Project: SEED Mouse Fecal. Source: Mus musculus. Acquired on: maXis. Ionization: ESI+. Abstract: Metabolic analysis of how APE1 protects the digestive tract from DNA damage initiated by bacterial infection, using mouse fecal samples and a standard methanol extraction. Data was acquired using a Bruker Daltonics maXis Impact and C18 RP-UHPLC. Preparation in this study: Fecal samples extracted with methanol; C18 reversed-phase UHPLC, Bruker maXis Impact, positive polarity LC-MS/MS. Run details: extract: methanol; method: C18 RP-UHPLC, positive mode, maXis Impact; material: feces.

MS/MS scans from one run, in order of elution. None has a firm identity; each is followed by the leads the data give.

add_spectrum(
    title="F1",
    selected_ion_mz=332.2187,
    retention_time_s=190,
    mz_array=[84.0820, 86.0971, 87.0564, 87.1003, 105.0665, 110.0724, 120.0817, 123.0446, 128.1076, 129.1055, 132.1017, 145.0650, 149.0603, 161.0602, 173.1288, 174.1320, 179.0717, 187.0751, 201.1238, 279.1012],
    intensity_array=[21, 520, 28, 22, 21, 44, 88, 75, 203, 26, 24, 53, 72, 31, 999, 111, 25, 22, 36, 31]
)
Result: Tentatively Ser-Ile-Leu, CCC(C)C(NC(=O)C(N)CO)C(=O)NC(CC(C)C)C(=O)O or a related isomer (C15H29N3O5, [M+H]+).
Peaks:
- 173.1288 C8H17N2O2+
- 149.0603 C9H9O2+
- 145.0650 C10H9O+
- 128.1076 C7H14NO+
- 123.0446 C7H7O2+
- 120.0817 C8H10N+
- 110.0724 C5H8N3+
- 86.0971 C5H12N+
Candidates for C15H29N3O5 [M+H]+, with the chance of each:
- Ser-Ile-Ile, CCC(C)C(NC(=O)C(NC(=O)C(N)CO)C(C)CC)C(=O)O: 0.16
- Ser-Ile-Leu, CCC(C)C(NC(=O)C(N)CO)C(=O)NC(CC(C)C)C(=O)O: 0.10
- Ser-Leu-Leu, CC(C)CC(NC(=O)C(CC(C)C)NC(=O)C(N)CO)C(=O)O: 0.04
- Ser-Leu-Ile, CCC(C)C(NC(=O)C(CC(C)C)NC(=O)C(N)CO)C(=O)O: 0.04
- not listed: 0.66

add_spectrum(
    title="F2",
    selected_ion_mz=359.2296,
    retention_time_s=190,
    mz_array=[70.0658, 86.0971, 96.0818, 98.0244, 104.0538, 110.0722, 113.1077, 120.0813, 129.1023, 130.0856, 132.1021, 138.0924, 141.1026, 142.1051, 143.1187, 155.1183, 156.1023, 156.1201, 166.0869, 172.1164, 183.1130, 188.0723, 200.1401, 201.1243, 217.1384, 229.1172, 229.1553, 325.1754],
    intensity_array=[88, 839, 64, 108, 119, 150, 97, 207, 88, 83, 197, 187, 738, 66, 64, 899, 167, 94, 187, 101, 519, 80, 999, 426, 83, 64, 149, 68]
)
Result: Tentatively Asn-Ile-Leu, CCC(C)C(NC(=O)C(N)CC(N)=O)C(=O)NC(CC(C)C)C(=O)O or a related isomer (C16H30N4O5, [M+H]+).
Peaks:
- 229.1553 C11H21N2O3+
- 229.1172 C10H17N2O4+
- 201.1243 C9H17N2O3+
- 200.1401 C9H18N3O2+
- 188.0723 C11H10NO2+
- 183.1130 C9H15N2O2+
- 166.0869 C9H12NO2+
- 156.1023 C8H14NO2+
- 155.1183 C8H15N2O+
- 143.1187 C7H15N2O+
- 141.1026 C7H13N2O+
- 138.0924 C8H12NO+
- 132.1021 C6H14NO2+
- 130.0856 C6H12NO2+
- 129.1023 C6H13N2O+
- 120.0813 C8H10N+
- 113.1077 C6H13N2+
- 110.0722 C5H8N3+
- 98.0244 C4H4NO2+
- 96.0818 C6H10N+
- 86.0971 C5H12N+
- 70.0658 C4H8N+

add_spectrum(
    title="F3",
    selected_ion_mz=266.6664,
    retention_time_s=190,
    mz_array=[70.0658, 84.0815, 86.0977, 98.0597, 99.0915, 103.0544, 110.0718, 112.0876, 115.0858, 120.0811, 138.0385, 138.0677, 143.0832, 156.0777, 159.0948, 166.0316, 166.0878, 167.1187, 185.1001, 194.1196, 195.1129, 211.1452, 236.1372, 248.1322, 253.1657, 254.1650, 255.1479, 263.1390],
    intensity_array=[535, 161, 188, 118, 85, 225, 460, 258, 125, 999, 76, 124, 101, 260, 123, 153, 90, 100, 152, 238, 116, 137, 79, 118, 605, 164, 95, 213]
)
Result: Not annotated.

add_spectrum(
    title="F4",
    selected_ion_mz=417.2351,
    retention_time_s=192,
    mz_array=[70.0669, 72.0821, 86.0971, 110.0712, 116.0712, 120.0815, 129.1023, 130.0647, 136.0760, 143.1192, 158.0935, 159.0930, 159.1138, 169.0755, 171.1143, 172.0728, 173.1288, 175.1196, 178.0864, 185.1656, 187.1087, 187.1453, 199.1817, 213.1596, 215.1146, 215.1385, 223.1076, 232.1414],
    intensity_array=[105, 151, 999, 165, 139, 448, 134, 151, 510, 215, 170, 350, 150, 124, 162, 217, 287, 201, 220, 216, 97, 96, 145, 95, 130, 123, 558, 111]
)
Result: Small ions: 116.0712 C5H10NO2+, 86.0971 C5H12N+, 72.0821 C4H10N+, 70.0669 C4H8N+.

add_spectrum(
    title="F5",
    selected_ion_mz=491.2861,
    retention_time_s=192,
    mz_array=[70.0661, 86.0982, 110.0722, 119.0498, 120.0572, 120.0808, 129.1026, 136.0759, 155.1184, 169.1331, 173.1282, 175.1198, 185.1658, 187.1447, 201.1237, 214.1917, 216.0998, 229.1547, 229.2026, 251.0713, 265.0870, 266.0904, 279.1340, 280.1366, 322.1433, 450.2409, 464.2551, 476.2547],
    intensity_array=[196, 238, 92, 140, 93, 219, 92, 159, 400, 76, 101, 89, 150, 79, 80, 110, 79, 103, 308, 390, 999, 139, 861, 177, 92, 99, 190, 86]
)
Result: C25H39N4O6+; most likely C25H38N4O6 as [M+H]+. No structure assigned.
Peaks:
- 322.1433 C15H20N3O5+
- 265.0870 C17H13O3+
- 251.0713 C16H11O3+
- 229.2026 C11H25N4O+
- 229.1547 C11H21N2O3+
- 216.0998 C8H14N3O4+
- 214.1917 C11H24N3O+
- 201.1237 C9H17N2O3+
- 187.1447 C9H19N2O2+
- 185.1658 C10H21N2O+
- 175.1198 C6H15N4O2+
- 173.1282 C8H17N2O2+
- 169.1331 C9H17N2O+
- 155.1184 C8H15N2O+
- 136.0759 C8H10NO+
- 129.1026 C6H13N2O+
- 120.0808 C8H10N+
- 120.0572 C6H6N3+
- 119.0498 C8H7O+
- 110.0722 C5H8N3+
- 86.0982 C5H12N+
- 70.0661 C4H8N+
Candidates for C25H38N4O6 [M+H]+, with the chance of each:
- CCC(C)C(N)C(=O)NC(C(=O)N1CCCC1C(=O)NC(Cc1ccc(O)cc1)C(=O)O)C(C)C (in silico): 0.06
- CC(C)CC(N)C(=O)NC(C(=O)N1CCCC1C(=O)NC(Cc1ccc(O)cc1)C(=O)O)C(C)C (in silico): 0.04
- not listed: 0.90

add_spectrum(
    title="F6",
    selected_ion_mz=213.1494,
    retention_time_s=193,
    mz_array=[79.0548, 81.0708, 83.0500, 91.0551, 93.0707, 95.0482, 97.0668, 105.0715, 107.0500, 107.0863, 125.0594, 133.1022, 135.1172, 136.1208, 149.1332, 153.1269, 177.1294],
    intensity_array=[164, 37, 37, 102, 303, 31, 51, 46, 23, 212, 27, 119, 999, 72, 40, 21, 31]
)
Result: The ion is C12H21O3+. A better scan would help confirm this.
Peaks:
- 149.1332 C11H17+
- 135.1172 C10H15+
- 133.1022 C10H13+
- 107.0863 C8H11+
- 105.0715 C8H9+
- 97.0668 C6H9O+
- 93.0707 C7H9+
- 91.0551 C7H7+
- 79.0548 C6H7+
Candidates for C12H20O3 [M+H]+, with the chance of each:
- Dihydrojasmonic Acid, CCCCCC1C(=O)CCC1CC(=O)O: 0.17
- not listed: 0.83

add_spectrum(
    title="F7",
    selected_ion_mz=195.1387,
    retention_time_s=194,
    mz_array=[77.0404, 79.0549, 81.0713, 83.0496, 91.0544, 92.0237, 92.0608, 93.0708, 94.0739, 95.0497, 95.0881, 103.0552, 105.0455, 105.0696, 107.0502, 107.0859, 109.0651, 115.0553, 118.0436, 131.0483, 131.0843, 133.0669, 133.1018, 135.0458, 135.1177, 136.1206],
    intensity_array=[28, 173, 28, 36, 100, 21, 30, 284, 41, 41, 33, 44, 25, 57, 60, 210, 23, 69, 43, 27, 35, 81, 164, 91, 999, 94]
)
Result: The ion is C12H19O2+. A better scan would help confirm this.
Peaks:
- 135.1177 C10H15+
- 133.1018 C10H13+
- 133.0669 C9H9O+
- 115.0553 C9H7+
- 107.0859 C8H11+
- 107.0502 C7H7O+
- 105.0696 C8H9+
- 103.0552 C8H7+
- 95.0497 C6H7O+
- 93.0708 C7H9+
- 91.0544 C7H7+
- 79.0549 C6H7+
Candidates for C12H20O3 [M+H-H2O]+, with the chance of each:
- CC(=O)OC1CC(C(C)(C)O)CC=C1C: 0.17
- (2-hydroxy-2-methyl-5-prop-1-en-2-ylcyclohexyl) acetate, C=C(C)C1CCC(C)(O)C(OC(C)=O)C1: 0.12
- not listed: 0.71

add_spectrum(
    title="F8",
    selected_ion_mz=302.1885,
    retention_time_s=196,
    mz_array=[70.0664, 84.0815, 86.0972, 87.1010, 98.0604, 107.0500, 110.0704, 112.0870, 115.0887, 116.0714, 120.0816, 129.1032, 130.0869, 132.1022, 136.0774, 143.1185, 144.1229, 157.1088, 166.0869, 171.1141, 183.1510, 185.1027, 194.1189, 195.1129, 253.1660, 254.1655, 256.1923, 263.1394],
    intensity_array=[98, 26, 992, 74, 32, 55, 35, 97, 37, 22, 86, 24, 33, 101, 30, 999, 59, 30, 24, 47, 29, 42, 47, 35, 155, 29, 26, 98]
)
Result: Small ions: 120.0816 C8H10N+, 86.0972 C5H12N+, 70.0664 C4H8N+.

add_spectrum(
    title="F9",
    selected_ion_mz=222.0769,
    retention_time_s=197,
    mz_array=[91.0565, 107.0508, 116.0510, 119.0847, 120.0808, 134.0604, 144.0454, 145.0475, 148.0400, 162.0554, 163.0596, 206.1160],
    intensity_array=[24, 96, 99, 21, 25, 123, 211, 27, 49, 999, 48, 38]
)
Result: C11H12NO4+; most likely C11H11NO4 as [M+H]+. No structure assigned. A better scan would help confirm this.
Peaks:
- 162.0554 C9H8NO2+
- 148.0400 C8H6NO2+
- 144.0454 C9H6NO+
- 134.0604 C8H8NO+
- 116.0510 C8H6N+
- 107.0508 C7H7O+
Candidates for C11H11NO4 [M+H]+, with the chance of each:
- Methyl 5-hydroxyoxindole-3-acetate, COC(=O)CC1C(=O)Nc2ccc(O)cc21: 0.10
- 3,5-dihydroxy-3-(2-oxopropyl)-1H-indol-2-one, CC(=O)CC1(O)C(=O)Nc2ccc(O)cc21: 0.04
- not listed: 0.86

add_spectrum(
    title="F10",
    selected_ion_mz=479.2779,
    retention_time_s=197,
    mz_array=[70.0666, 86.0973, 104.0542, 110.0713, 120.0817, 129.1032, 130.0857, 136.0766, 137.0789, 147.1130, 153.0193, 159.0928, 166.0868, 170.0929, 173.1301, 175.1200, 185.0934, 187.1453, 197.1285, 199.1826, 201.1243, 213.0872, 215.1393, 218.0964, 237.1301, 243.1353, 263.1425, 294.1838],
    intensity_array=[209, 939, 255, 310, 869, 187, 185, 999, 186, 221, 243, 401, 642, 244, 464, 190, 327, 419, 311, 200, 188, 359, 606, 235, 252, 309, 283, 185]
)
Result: Small ions: 120.0817 C8H10N+, 86.0973 C5H12N+, 70.0666 C4H8N+.

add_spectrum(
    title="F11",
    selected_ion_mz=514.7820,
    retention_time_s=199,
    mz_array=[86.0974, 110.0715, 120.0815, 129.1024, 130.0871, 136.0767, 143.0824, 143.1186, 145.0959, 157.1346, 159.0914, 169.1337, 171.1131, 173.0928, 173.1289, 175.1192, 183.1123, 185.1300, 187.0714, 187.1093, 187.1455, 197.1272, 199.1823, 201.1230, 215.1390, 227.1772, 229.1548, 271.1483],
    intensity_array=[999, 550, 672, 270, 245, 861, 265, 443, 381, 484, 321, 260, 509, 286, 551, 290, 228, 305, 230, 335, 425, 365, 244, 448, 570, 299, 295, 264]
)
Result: Small ions: 145.0959 C6H13N2O2+, 86.0974 C5H12N+.

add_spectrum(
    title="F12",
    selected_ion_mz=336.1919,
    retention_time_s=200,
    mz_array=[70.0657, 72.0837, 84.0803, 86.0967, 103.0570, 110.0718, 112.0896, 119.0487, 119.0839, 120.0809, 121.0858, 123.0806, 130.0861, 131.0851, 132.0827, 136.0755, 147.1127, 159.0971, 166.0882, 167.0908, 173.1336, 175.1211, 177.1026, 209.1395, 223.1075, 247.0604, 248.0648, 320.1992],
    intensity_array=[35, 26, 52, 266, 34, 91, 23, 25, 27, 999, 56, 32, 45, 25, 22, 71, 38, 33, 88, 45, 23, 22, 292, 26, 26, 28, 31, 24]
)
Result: C17H26N3O4+; most likely C17H25N3O4 as [M+H]+. No structure assigned. A better scan would help confirm this.
Peaks:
- 177.1026 C10H13N2O+
- 166.0882 C9H12NO2+
- 136.0755 C8H10NO+
- 130.0861 C6H12NO2+
- 120.0809 C8H10N+
- 110.0718 C5H8N3+
- 86.0967 C5H12N+
- 84.0803 C5H10N+
Candidates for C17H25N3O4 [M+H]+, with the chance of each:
- Gly-Leu-Phe, CC(C)CC(NC(=O)CN)C(=O)NC(Cc1ccccc1)C(=O)O: 0.07
- Leu-Gly-Phe, CC(C)CC(N)C(=O)NCC(=O)NC(Cc1ccccc1)C(=O)O: 0.05
- not listed: 0.88

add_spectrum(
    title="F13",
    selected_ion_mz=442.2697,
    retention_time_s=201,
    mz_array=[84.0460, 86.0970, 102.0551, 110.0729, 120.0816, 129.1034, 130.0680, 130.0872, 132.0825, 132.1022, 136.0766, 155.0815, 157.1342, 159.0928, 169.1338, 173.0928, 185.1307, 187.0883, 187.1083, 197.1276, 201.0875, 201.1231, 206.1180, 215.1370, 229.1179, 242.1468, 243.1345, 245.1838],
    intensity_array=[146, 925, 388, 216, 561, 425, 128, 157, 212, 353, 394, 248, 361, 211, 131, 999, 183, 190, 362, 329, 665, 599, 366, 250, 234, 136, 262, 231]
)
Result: C25H36N3O4+; most likely C25H35N3O4 as [M+H]+. No structure assigned. A better scan would help confirm this.
Peaks:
- 243.1345 C11H19N2O4+
- 229.1179 C10H17N2O4+
- 206.1180 C12H16NO2+
- 201.1231 C9H17N2O3+
- 201.0875 C8H13N2O4+
- 197.1276 C10H17N2O2+
- 187.1083 C8H15N2O3+
- 187.0883 C11H11N2O+
- 185.1307 C9H17N2O2+
- 173.0928 C7H13N2O3+
- 169.1338 C9H17N2O+
- 159.0928 C10H11N2+
- 157.1342 C8H17N2O+
- 155.0815 C7H11N2O2+
- 136.0766 C8H10NO+
- 132.1022 C6H14NO2+
- 132.0825 C9H10N+
- 130.0872 C6H12NO2+
- 129.1034 C6H13N2O+
- 120.0816 C8H10N+
- 102.0551 C4H8NO2+
- 86.0970 C5H12N+
- 84.0460 C4H6NO+
Candidates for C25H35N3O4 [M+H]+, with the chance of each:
- NCCCCN(CCCNC(=O)CCc1ccc(O)cc1)C(=O)CCc1ccc(O)cc1 (in silico): 0.13
- O=C(CCc1ccc(O)cc1)NCCCCNCCCNC(=O)CCc1ccc(O)cc1 (in silico): 0.05
- not listed: 0.82

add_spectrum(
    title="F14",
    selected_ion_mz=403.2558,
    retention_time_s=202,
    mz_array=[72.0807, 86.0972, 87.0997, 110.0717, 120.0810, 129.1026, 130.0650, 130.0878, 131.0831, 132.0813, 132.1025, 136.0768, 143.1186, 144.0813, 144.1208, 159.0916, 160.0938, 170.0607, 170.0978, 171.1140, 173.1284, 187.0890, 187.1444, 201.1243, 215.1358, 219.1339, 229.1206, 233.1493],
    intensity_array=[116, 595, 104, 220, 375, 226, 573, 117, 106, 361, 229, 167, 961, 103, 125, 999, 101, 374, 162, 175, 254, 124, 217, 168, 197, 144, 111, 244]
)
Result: C18H35N4O6+; most likely C18H34N4O6 as [M+H]+. No structure assigned. A better scan would help confirm this.
Peaks:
- 233.1493 C10H21N2O4+
- 219.1339 C9H19N2O4+
- 201.1243 C9H17N2O3+
- 187.1444 C9H19N2O2+
- 187.0890 C11H11N2O+
- 173.1284 C8H17N2O2+
- 171.1140 C8H15N2O2+
- 170.0978 C12H12N+
- 170.0607 C11H8NO+
- 159.0916 C10H11N2+
- 144.0813 C10H10N+
- 143.1186 C7H15N2O+
- 136.0768 C8H10NO+
- 132.1025 C6H14NO2+
- 132.0813 C9H10N+
- 131.0831 C5H11N2O2+
- 130.0878 C6H12NO2+
- 130.0650 C9H8N+
- 129.1026 C6H13N2O+
- 120.0810 C8H10N+
- 110.0717 C5H8N3+
- 86.0972 C5H12N+
- 72.0807 C4H10N+

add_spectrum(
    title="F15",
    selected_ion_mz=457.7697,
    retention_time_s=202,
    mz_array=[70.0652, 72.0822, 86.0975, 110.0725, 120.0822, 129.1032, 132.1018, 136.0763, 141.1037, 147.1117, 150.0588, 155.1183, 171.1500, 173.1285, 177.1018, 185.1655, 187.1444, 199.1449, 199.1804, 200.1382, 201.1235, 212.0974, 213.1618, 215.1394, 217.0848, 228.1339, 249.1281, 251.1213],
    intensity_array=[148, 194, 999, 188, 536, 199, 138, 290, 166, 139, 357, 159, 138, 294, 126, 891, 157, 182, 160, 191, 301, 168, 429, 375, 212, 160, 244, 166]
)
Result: Small ions: 147.1117 C6H15N2O2+, 86.0975 C5H12N+, 72.0822 C4H10N+, 70.0652 C4H8N+.

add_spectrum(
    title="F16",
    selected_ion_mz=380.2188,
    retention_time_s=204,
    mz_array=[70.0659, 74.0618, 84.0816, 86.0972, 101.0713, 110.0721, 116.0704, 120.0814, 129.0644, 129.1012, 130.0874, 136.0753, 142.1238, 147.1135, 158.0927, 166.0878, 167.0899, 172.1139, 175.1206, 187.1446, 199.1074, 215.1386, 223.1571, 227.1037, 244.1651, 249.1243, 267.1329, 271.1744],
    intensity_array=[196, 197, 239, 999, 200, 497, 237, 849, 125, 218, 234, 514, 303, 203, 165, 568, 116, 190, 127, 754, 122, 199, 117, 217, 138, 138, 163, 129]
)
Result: Tentatively Thr-Ile-Phe, CCC(C)C(NC(=O)C(N)C(C)O)C(=O)NC(Cc1ccccc1)C(=O)O or a related isomer (C19H29N3O5, [M+H]+). Class: Polypeptides.
Peaks:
- 267.1329 C13H19N2O4+
- 249.1243 C13H17N2O3+
- 244.1651 C11H22N3O3+
- 227.1037 C10H15N2O4+
- 215.1386 C10H19N2O3+
- 199.1074 C9H15N2O3+
- 187.1446 C9H19N2O2+
- 172.1139 C12H14N+
- 166.0878 C9H12NO2+
- 158.0927 C6H12N3O2+
- 147.1135 C6H15N2O2+
- 142.1238 C8H16NO+
- 136.0753 C8H10NO+
- 130.0874 C6H12NO2+
- 129.1012 C6H13N2O+
- 120.0814 C8H10N+
- 116.0704 C5H10NO2+
- 110.0721 C5H8N3+
- 101.0713 C4H9N2O+
- 86.0972 C5H12N+
- 84.0816 C5H10N+
- 74.0618 C3H8NO+
- 70.0659 C4H8N+
Candidates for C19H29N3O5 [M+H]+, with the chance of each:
- Ile-Thr-Phe, CCC(C)C(N)C(=O)NC(C(=O)NC(Cc1ccccc1)C(=O)O)C(C)O: 0.30
- Leu-Thr-Phe, CC(C)CC(N)C(=O)NC(C(=O)NC(Cc1ccccc1)C(=O)O)C(C)O: 0.08
- Thr-Ile-Phe, CCC(C)C(NC(=O)C(N)C(C)O)C(=O)NC(Cc1ccccc1)C(=O)O: 0.03
- not listed: 0.59

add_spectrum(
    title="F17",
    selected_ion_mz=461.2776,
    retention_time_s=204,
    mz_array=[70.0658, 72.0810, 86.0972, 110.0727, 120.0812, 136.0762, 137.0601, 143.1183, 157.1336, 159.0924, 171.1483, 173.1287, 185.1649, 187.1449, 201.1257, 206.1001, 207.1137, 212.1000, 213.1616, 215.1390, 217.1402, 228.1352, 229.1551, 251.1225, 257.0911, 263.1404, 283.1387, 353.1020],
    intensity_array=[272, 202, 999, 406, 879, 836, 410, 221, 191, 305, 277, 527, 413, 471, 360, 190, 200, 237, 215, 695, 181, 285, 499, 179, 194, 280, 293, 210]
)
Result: Small ions: 86.0972 C5H12N+, 72.0810 C4H10N+, 70.0658 C4H8N+.

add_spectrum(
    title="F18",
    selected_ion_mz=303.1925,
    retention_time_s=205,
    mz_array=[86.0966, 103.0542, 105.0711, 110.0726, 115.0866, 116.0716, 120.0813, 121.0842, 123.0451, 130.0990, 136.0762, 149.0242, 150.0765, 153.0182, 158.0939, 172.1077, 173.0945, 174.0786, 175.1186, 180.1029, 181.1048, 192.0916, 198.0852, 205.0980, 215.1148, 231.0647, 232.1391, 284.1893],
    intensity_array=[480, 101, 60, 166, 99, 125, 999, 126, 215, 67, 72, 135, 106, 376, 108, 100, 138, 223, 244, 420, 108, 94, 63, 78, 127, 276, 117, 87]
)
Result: Small ions: 116.0716 C5H10NO2+, 115.0866 C5H11N2O+, 86.0966 C5H12N+. Ranked ion formulas (unconfirmed): C14H27N2O5+ (score 0.12, explains 67%).

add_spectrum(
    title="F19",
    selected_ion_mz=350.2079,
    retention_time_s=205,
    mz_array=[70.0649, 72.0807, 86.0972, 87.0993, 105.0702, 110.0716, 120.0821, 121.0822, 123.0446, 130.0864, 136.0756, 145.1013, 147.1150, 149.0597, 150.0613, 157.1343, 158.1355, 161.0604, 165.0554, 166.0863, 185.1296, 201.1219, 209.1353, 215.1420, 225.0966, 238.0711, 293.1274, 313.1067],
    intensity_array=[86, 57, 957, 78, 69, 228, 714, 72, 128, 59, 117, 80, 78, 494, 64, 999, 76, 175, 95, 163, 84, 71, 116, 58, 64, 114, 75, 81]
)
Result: C18H28N3O4+; most likely C18H27N3O4 as [M+H]+. No structure assigned.
Peaks:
- 209.1353 C16H17+
- 201.1219 C9H17N2O3+
- 185.1296 C9H17N2O2+
- 166.0863 C9H12NO2+
- 165.0554 C9H9O3+
- 161.0604 C10H9O2+
- 157.1343 C8H17N2O+
- 149.0597 C9H9O2+
- 147.1150 C6H15N2O2+
- 145.1013 C11H13+
- 136.0756 C8H10NO+
- 130.0864 C6H12NO2+
- 123.0446 C7H7O2+
- 120.0821 C8H10N+
- 110.0716 C5H8N3+
- 105.0702 C8H9+
- 86.0972 C5H12N+
- 72.0807 C4H10N+
- 70.0649 C4H8N+
Candidates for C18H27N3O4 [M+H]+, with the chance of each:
- Leu-Ala-Phe, CC(C)CC(N)C(=O)NC(C)C(=O)NC(Cc1ccccc1)C(=O)O: 0.20
- Ala-Leu-Phe, CC(C)CC(NC(=O)C(C)N)C(=O)NC(Cc1ccccc1)C(=O)O: 0.15
- Ile-Ala-Phe, CCC(C)C(N)C(=O)NC(C)C(=O)NC(Cc1ccccc1)C(=O)O: 0.11
- Ala-Ile-Phe, CCC(C)C(NC(=O)C(C)N)C(=O)NC(Cc1ccccc1)C(=O)O: 0.06
- not listed: 0.48
